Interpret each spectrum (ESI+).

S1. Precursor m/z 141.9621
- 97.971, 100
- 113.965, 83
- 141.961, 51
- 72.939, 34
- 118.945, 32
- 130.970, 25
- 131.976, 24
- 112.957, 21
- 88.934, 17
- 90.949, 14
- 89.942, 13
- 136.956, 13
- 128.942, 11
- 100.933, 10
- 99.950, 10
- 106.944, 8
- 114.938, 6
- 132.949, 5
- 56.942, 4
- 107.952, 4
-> Reads as inorganic or metal-containing ion. RT = 39 s

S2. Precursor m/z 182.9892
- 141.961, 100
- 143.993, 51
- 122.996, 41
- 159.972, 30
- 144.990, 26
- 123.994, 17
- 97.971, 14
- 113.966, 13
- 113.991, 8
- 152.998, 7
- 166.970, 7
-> Reads as inorganic or metal-containing ion. A better scan would help confirm this. RT = 39 s

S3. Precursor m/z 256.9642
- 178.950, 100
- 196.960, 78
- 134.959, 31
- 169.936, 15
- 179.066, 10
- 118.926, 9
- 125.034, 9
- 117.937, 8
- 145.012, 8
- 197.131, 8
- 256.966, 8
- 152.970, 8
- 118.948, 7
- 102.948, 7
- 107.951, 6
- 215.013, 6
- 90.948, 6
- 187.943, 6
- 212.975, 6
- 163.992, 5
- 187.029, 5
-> Reads as inorganic or metal-containing ion. RT = 53 s

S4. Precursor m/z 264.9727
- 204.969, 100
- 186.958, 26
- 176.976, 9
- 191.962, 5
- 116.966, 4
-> Reads as inorganic or metal-containing ion. RT = 54 s

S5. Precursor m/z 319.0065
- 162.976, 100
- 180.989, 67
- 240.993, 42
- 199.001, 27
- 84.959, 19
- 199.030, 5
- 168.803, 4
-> Reads as inorganic or metal-containing ion. RT = 55 s

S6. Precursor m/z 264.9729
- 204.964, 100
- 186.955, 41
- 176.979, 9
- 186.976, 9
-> Reads as inorganic or metal-containing ion. RT = 80 s

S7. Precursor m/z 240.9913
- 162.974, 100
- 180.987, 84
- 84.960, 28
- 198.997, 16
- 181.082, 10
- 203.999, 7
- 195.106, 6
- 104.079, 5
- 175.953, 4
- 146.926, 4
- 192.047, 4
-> Reads as inorganic or metal-containing ion. RT = 84 s

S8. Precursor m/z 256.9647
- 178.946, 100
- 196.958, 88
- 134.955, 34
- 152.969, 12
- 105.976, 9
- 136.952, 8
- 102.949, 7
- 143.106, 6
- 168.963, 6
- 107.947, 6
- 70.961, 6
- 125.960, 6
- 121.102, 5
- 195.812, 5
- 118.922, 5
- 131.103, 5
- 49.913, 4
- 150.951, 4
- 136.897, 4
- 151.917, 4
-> Reads as inorganic or metal-containing ion. RT = 84 s

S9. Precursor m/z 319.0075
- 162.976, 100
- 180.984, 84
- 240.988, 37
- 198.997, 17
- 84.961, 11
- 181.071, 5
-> Reads as inorganic or metal-containing ion. RT = 103 s

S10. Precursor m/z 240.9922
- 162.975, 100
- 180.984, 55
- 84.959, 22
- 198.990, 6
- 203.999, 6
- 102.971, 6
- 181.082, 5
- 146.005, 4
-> Reads as inorganic or metal-containing ion. RT = 109 s

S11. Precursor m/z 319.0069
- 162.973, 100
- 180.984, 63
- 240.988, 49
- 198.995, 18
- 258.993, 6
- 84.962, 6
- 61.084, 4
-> Reads as inorganic or metal-containing ion. RT = 130 s

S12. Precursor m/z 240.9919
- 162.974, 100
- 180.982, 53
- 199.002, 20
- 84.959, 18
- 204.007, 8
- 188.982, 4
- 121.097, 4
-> Reads as inorganic or metal-containing ion. RT = 134 s

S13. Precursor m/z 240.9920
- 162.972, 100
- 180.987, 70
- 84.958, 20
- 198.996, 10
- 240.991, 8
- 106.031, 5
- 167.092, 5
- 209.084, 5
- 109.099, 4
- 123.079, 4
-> Reads as inorganic or metal-containing ion. RT = 174 s

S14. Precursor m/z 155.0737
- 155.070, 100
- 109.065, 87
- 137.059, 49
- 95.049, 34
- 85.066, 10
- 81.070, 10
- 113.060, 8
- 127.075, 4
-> Likely formula C8H10O3 ([M+H]+, ion C8H11O3+). RT = 181 s.
Fragment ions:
81.070 C6H9+
85.066 C5H9O+
95.049 C6H7O+
109.065 C7H9O+
113.060 C6H9O2+
127.075 C7H11O2+
137.059 C8H9O2+
155.070 C8H11O3+ precursor

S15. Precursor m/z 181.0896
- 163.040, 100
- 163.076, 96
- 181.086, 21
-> Likely formula C10H12O3 ([M+H]+, ion C10H13O3+). RT = 186 s

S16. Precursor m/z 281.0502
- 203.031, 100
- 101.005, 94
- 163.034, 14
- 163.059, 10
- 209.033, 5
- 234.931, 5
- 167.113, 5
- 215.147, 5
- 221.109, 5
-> Ranked ion formulas (unconfirmed): C13H14ClN2OS+ (59% of fragment height). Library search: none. RT = 191 s

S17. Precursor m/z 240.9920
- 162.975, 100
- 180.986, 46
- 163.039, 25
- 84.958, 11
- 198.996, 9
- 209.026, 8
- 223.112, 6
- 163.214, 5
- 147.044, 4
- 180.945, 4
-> Reads as inorganic or metal-containing ion. RT = 195 s

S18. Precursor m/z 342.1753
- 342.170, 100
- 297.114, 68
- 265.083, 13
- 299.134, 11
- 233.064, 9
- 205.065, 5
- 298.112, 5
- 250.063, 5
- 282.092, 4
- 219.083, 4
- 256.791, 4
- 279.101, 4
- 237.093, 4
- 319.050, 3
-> Ranked ion formulas (unconfirmed): C20H25ClN3+ (55% of fragment height); C17H28NO4S+ (43% of fragment height). If right, neutral C20H24ClN3, [M+H]+. Assuming C20H25ClN3+: main product ions: 299.134 C18H20ClN2+, 298.112 C17H17ClN3+, 297.114 C18H18ClN2+. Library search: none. RT = 204 s

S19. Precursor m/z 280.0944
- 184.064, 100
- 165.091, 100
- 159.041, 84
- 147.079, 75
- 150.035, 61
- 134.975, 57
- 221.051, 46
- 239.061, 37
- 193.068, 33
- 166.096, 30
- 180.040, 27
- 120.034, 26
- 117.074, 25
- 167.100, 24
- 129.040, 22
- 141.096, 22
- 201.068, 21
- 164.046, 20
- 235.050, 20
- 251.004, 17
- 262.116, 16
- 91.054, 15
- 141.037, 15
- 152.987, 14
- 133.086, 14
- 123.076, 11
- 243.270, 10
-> Ranked ion formulas (unconfirmed): C12H14N3O5+ (57% of fragment height). If right, neutral C12H13N3O5, [M+H]+. Assuming C12H14N3O5+: fragment formulas: 180.040 C7H6N3O3+, 165.091 C10H13O2+, 164.046 C7H6N3O2+, 159.041 C5H7N2O4+, 91.054 C7H7+. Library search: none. RT = 228 s

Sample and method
Acquired on: Maxis II HD Bruker q-TOF
This injection: material: NIH natural products library plate 15; method: filtering window 0.5 Da
Study: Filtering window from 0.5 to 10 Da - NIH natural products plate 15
Tags: Spectral libraries, Filtering windows, NIH
